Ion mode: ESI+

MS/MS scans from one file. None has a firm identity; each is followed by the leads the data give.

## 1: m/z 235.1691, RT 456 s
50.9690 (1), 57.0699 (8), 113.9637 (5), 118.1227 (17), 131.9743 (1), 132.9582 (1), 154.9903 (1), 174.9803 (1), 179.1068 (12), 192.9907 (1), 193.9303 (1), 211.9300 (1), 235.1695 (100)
Composition C15H23O2+; not identified further.

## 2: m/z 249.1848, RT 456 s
57.0699 (9, C4H9+), 60.0100 (1), 118.1226 (10), 132.1384 (29), 137.0596 (3, C8H9O2+), 188.9672 (2), 193.1224 (40, C12H17O2+ (loss of C4H8)), 206.9778 (2), 249.1851 (100, precursor)
Tentatively 3',5'-Bis(tert-butyl)-4'-hydroxyacetophenone, CC(=O)c1cc(C(C)(C)C)c(O)c(C(C)(C)C)c1 (C16H24O2, [M+H]+).
Candidates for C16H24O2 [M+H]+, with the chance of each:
  3',5'-Bis(tert-butyl)-4'-hydroxyacetophenone, CC(=O)c1cc(C(C)(C)C)c(O)c(C(C)(C)C)c1, p=58%
  other, p=42%

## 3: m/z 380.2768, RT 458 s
67.0515 (1), 116.9432 (1), 123.8624 (1), 156.9257 (1), 199.8953 (1), 320.2562 (28, C18H35NNaO2+ (loss of C2H4O2)), 377.0962 (1), 380.2773 (100, precursor)
Best ion formula, uncertain: C20H39NNaO4+.
Candidates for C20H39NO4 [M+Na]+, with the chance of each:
  2-(hexadecylamino)butanedioic acid, CCCCCCCCCCCCCCCCNC(CC(=O)O)C(=O)O, p=22%
  other, p=78%

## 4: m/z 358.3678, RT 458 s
53.0561 (1), 88.0759 (1, C4H10NO+), 116.0529 (1), 340.3576 (2, C22H46NO+ (loss of H2O)), 358.3680 (100, precursor)
Ion C22H48NO2+, likely [M+H]+ of C22H47NO2; structure open.
Candidates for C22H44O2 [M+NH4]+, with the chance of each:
  behenic-acid, CCCCCCCCCCCCCCCCCCCCCC(=O)O, p=11%
  Butyl stearate, CCCCCCCCCCCCCCCCCC(=O)OCCCC, p=3%
  other, p=86%

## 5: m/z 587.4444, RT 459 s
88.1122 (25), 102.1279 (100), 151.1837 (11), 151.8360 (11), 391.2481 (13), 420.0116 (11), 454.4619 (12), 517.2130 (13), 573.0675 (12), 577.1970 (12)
Fragments with one fitting formula: 102.1279 C6H16N+, 88.1122 C5H14N+. No confident formula. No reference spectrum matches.

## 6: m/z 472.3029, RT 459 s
52.4785 (5), 397.2713 (4, C24H38NaO3+ (loss of C2H5NO2)), 454.2928 (6, C26H41NNaO4+ (loss of H2O)), 472.3031 (100, precursor)
Tentatively glycodeoxycholic acid, CC(CCC(=O)NCC(=O)O)C1CCC2C3CCC4CC(O)CCC4(C)C3CC(O)C12C (C26H43NO5, [M+Na]+). Class: Steroids and steroid derivatives.
Candidates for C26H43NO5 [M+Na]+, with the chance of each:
  glycodeoxycholic acid, CC(CCC(=O)NCC(=O)O)C1CCC2C3CCC4CC(O)CCC4(C)C3CC(O)C12C, p=53%
  CC(CCC(=O)NCC(=O)O)C1CCC2C3C(O)CC4CCCCC4(C)C3CC(O)C12C (in silico), p=6%
  Glycohyodeoxycholic acid, CC(CCC(=O)NCC(=O)O)C1CCC2C3CC(O)C4CC(O)CCC4(C)C3CCC12C, p=4%
  other, p=37%

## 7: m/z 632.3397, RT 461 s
68.0858 (3), 206.9603 (3), 229.8994 (3), 244.9511 (3), 311.3382 (3), 438.2994 (5), 456.3081 (100, C26H43NNaO4+), 632.3397 (46, precursor)
Best ion formula, uncertain: C32H51NNaO10+.
Candidates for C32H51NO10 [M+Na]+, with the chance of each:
  CCCCCCCCCCCC1OC1CCC(O)C(Cc1ccc(OC2OC(C(=O)O)C(O)C(O)C2O)cc1)NC(C)=O (in silico), p=6%
  CC(CCC(=O)NCC(=O)O)C1CCC2C3CCC4CC(OC5OC(C(=O)O)C(O)C(O)C5O)CCC4(C)C3CCC12C, p=5%
  other, p=89%

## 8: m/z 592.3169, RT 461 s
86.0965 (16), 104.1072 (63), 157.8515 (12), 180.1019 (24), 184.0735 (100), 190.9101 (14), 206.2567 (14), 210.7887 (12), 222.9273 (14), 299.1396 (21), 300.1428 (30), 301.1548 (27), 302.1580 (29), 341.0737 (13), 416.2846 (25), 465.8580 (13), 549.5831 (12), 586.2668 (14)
Mass differences fit C6H8O6 to 416.2846. Fragments with one fitting formula: 104.1072 C5H14NO+, 86.0965 C5H12N+. No confident formula. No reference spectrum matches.

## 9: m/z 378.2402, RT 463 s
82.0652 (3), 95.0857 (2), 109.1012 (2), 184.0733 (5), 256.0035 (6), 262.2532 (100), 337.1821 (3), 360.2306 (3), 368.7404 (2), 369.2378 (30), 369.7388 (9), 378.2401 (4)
Composition C18H37NO5P+; not identified further. Some main peaks are unassigned, so the spectrum may be mixed.

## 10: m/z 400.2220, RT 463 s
74.0684 (2), 116.0328 (2), 119.1249 (2), 120.9661 (57), 262.2533 (12), 284.2350 (6), 302.2456 (100, C18H33NNaO+ (loss of H3PO4)), 365.1854 (5), 382.2124 (11, C18H34NNaO4P+ (loss of H2O)), 400.2228 (51, precursor)
A weak lead: SPBP 18:2;O2, C18H36NO5P, [M+Na]+.

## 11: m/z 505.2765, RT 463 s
81.0699 (4), 86.0966 (3), 146.9819 (27), 199.0213 (4, C6H8NaO6+), 217.0321 (5, C6H10NaO7+), 311.2350 (3), 329.2452 (100, C20H34NaO2+), 359.2582 (4), 381.2406 (8, C23H34NaO3+), 487.2665 (4, C26H40NaO7+ (loss of H2O)), 505.2773 (31, precursor)
Ion C26H42NaO8+, likely [M+Na]+ of C26H42O8; structure open.

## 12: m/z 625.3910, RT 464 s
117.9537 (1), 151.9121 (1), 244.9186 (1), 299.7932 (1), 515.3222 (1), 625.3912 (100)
Composition C32H58NaO10+; not identified further. Another ion of the same compound would help confirm this.

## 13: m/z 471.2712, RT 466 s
76.0549 (3), 167.1016 (3), 189.0889 (6, C10H14NaO2+), 203.1044 (8, C11H16NaO2+), 204.1119 (3), 238.8118 (3), 276.1335 (53, C14H21NaO4+•), 471.2711 (100, precursor)
Best ion formula, uncertain: C26H40NaO6+.

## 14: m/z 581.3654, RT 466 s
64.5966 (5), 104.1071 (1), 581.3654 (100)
Composition C30H54NaO9+; not identified further. Another ion of the same compound would help confirm this.

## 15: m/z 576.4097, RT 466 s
57.0699 (57, C4H9+), 58.0392 (11), 61.9860 (11), 89.0598 (100, C4H9O2+), 121.0649 (30, C8H9O+), 133.0856 (56, C6H13O3+), 154.8271 (11), 165.0909 (25, C10H13O2+), 177.1127 (21, C8H17O4+), 188.8474 (11), 233.1901 (25, C16H25O+), 277.2162 (39, C18H29O2+), 447.2566 (14), 456.3047 (13), 559.3851 (37, C30H55O9+ (loss of NH3)), 576.4090 (31, precursor)
Tentatively Anapoe-X-114, CC(C)(C)CC(C)(C)c1ccc(OCCOCCOCCOCCOCCOCCOCCOCCO)cc1 (C30H54O9, [M+NH4]+).
Candidates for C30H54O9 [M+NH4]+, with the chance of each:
  Anapoe-X-114, CC(C)(C)CC(C)(C)c1ccc(OCCOCCOCCOCCOCCOCCOCCOCCO)cc1, p=52%
  CCCCCCCCc1ccc(OCCOCCOCCOCCOCCOCCOCCOCCO)cc1, p=11%
  other, p=37%

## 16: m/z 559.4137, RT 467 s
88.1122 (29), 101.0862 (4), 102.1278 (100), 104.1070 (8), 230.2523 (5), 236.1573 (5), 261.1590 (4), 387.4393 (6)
Fragments with one fitting formula: 104.1070 C5H14NO+, 102.1278 C6H16N+, 88.1122 C5H14N+. No confident formula. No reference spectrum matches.
